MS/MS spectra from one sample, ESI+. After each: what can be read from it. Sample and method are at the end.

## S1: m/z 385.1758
385.171,0.08
357.181,0.52 [C20H25N2O4+]
353.149,0.10 [C20H21N2O4+]
222.113,1.00 [C12H16NO3+]
190.086,0.21 [C11H12NO2+]
162.091,0.23 [C10H12NO+]
148.076,0.13 [C9H10NO+]
144.081,0.33 [C10H10N+]
130.065,0.13 [C9H8N+]
106.066,0.18 [C7H8N+]
Assignment: C21H25N2O5+; most likely C21H24N2O5 as [M+H]+. No structure assigned. (p = 0.84). Collision energy 27.5.

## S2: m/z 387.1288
195.065,0.23 [C10H11O4+]
177.055,0.24 [C10H9O3+]
160.076,0.30
151.039,1.00 [C8H7O3+]
149.060,0.25 [C9H9O2+]
125.024,0.26 [C6H5O3+]
123.045,0.17 [C7H7O2+]
107.050,0.46 [C7H7O+]
97.029,0.16 [C5H5O2+]
95.050,0.96 [C6H7O+]
Assignment: C17H23O10+; most likely C17H22O10 as [M+H]+. No structure assigned. (p = 0.86). Collision energy 27.5.

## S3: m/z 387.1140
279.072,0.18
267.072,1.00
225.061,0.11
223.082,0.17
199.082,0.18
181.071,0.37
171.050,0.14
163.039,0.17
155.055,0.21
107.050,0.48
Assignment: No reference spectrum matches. No formula scored well. Losses from the precursor: C6H10O5 to 225.061. Fragments with one fitting formula: 107.050 C7H7O+. Collision energy 27.5.

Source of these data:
Study organism: Nyssa sinensis
Acquired on: Q Exactive
Study: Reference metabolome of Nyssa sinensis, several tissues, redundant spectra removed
